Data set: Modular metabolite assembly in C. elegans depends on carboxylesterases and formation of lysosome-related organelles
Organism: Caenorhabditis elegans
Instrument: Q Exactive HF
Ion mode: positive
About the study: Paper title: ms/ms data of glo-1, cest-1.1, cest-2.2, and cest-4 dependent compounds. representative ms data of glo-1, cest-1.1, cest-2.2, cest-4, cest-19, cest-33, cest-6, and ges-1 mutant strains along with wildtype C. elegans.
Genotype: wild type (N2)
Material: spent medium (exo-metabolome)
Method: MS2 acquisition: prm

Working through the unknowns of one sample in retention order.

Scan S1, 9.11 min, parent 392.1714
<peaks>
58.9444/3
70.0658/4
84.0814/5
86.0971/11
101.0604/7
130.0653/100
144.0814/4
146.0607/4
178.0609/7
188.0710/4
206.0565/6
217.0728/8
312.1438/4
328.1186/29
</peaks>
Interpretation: Formula candidates: C21H30NO2S2+ 0.42. By mass alone: 130.0653 C9H8N+, 101.0604 C5H9O2+, 86.0971 C5H12N+. Possible markers: 130.0653 (indole methylene).

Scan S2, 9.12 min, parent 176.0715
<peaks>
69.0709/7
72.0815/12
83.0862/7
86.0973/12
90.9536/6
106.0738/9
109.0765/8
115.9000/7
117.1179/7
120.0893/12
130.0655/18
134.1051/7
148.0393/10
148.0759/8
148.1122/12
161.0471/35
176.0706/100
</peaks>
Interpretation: Mass differences fit CO to 148.0759, CH2O2 to 130.0655. By mass alone: 130.0655 C9H8N+. Possible markers: 130.0655 (indole methylene).

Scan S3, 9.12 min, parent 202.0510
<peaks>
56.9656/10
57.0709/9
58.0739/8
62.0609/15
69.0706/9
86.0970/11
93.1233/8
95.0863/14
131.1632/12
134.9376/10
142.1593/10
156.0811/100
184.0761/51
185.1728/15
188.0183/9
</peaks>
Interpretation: No confident match or formula.

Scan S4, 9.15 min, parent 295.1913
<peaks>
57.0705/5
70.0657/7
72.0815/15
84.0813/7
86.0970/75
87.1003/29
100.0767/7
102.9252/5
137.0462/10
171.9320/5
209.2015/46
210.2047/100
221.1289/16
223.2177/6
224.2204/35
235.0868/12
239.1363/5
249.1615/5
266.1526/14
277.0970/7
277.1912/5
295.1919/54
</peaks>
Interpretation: By mass alone: 86.0970 C5H12N+, 84.0813 C5H10N+, 72.0815 C4H10N+, 70.0657 C4H8N+. Possible markers: 86.0970 (leucine or isoleucine immonium).

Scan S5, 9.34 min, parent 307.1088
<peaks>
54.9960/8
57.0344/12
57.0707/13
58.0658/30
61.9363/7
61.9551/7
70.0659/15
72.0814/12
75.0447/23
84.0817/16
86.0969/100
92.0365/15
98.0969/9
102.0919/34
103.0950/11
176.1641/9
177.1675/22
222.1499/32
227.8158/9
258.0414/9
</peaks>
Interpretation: By mass alone: 102.0919 C5H12NO+, 86.0969 C5H12N+, 75.0447 C3H7O2+, 70.0659 C4H8N+, 58.0658 C3H8N+. Possible markers: 86.0969 (leucine or isoleucine immonium).

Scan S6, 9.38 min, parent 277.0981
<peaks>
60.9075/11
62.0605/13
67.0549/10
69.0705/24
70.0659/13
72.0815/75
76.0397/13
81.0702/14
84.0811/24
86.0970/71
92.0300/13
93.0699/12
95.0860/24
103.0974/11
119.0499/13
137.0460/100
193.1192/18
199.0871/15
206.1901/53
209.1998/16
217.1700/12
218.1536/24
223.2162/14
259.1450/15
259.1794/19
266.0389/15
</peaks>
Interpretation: Best ion formula, uncertain: C17H13N2O2+. A better scan would help confirm this.

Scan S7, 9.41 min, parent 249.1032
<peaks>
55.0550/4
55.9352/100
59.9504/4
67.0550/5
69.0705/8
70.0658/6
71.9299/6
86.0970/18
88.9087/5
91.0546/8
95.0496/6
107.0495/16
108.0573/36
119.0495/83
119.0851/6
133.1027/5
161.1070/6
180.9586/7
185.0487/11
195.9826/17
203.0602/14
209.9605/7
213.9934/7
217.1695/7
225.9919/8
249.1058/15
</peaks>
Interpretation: Best ion formula, uncertain: C16H13N2O+. Possibly formed in the source.

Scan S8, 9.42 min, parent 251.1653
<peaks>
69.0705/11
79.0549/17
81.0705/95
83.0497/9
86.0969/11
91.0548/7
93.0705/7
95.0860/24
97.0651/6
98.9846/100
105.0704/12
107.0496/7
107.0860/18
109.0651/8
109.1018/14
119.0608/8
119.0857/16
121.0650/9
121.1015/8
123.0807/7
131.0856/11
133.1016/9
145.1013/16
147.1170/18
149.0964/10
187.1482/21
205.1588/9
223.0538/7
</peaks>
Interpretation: By mass alone: 147.1170 C11H15+, 107.0860 C8H11+, 95.0860 C7H11+, 81.0705 C6H9+, 79.0549 C6H7+.

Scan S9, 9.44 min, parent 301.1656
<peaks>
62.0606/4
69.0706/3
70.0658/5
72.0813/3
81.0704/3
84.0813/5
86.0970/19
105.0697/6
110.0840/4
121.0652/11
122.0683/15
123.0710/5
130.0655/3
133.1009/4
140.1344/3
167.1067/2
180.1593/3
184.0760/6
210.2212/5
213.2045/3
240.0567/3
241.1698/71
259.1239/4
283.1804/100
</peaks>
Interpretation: By mass alone: 121.0652 C8H9O+, 105.0697 C8H9+, 86.0970 C5H12N+, 84.0813 C5H10N+, 70.0658 C4H8N+.

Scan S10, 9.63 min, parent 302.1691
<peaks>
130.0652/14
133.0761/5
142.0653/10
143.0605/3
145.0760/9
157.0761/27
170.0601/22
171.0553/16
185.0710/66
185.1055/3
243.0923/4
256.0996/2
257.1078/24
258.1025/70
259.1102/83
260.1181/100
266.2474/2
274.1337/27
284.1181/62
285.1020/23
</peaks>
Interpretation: By mass alone: 157.0761 C10H9N2+, 145.0760 C9H9N2+, 142.0653 C10H8N+, 130.0652 C9H8N+.

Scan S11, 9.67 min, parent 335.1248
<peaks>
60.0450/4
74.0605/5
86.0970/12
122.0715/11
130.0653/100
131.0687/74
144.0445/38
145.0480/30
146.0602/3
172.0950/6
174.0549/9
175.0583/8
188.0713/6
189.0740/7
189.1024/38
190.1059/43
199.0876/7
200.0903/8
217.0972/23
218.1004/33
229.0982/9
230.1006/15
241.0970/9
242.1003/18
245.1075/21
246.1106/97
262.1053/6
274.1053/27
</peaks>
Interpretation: By mass alone: 130.0653 C9H8N+, 122.0715 C6H8N3+, 86.0970 C5H12N+. Possible markers: 130.0653 (indole methylene).

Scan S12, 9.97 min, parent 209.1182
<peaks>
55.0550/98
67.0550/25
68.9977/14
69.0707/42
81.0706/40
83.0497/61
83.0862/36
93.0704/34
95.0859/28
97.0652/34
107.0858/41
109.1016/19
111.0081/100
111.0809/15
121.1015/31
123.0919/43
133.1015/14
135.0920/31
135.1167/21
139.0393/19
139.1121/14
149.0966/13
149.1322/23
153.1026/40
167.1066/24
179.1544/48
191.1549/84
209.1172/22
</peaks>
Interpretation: Best ion formula, uncertain: C12H17O3+. The call may need more than this one scan.

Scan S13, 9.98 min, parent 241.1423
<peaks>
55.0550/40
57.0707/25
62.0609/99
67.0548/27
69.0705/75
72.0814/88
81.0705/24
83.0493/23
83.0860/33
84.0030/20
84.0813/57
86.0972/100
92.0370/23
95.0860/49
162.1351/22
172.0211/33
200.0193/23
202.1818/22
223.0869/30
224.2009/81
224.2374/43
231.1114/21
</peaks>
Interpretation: By mass alone: 95.0860 C7H11+, 86.0972 C5H12N+, 84.0813 C5H10N+, 72.0814 C4H10N+, 69.0705 C5H9+. Possible markers: 86.0972 (leucine or isoleucine immonium), 84.0813 (lysine or pipecolate immonium).

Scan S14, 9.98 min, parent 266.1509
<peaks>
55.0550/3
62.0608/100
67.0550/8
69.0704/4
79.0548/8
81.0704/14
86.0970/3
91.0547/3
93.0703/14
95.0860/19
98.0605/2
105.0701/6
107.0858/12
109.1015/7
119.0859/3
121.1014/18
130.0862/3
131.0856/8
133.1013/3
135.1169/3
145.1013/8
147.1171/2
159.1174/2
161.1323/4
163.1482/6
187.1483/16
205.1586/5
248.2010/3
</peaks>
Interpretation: By mass alone: 121.1014 C9H13+, 95.0860 C7H11+, 93.0703 C7H9+, 81.0704 C6H9+, 62.0608 C2H8NO+.

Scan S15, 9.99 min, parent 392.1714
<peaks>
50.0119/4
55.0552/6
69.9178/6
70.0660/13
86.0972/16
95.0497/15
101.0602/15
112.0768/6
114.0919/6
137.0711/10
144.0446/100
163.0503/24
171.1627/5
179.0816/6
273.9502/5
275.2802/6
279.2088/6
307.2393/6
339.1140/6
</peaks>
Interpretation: Formula candidates: C21H22N5O3+ 0.31. By mass alone: 137.0711 C7H9N2O+, 114.0919 C6H12NO+, 101.0602 C5H9O2+, 95.0497 C6H7O+, 86.0972 C5H12N+. Possible markers: 86.0972 (leucine or isoleucine immonium).

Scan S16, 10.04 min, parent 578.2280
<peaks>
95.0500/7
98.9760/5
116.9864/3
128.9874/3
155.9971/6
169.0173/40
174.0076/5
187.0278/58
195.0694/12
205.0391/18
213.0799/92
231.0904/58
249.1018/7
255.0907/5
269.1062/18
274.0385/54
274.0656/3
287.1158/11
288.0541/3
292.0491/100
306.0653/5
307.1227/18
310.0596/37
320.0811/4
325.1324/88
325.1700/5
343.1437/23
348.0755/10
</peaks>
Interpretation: By mass alone: 95.0500 C6H7O+.

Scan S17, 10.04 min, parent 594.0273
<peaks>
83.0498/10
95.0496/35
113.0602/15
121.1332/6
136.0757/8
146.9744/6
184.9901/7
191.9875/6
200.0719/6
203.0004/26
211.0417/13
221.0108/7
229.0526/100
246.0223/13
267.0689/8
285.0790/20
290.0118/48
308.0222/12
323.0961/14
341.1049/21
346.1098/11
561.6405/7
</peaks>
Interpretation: By mass alone: 136.0757 C8H10NO+, 113.0602 C6H9O2+, 95.0496 C6H7O+, 83.0498 C5H7O+.

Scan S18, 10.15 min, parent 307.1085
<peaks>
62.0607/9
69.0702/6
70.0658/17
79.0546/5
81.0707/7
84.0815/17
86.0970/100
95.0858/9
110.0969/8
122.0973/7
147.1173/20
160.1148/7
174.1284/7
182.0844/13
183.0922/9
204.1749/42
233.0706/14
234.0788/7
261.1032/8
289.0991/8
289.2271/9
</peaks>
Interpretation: By mass alone: 147.1173 C11H15+, 95.0858 C7H11+, 86.0970 C5H12N+, 84.0815 C5H10N+, 70.0658 C4H8N+. Possible markers: 86.0970 (leucine or isoleucine immonium), 84.0815 (lysine or pipecolate immonium), 70.0658 (proline immonium).

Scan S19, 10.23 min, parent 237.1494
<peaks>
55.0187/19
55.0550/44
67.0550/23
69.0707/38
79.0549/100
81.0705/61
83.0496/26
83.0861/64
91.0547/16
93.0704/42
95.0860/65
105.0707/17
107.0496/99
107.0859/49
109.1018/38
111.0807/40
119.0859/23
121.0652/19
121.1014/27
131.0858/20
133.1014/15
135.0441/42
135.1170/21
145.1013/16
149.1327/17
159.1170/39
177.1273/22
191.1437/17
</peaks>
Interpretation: Mass differences fit CH2O2 to 191.1437. By mass alone: 107.0496 C7H7O+, 95.0860 C7H11+, 83.0861 C6H11+, 81.0705 C6H9+, 79.0549 C6H7+.
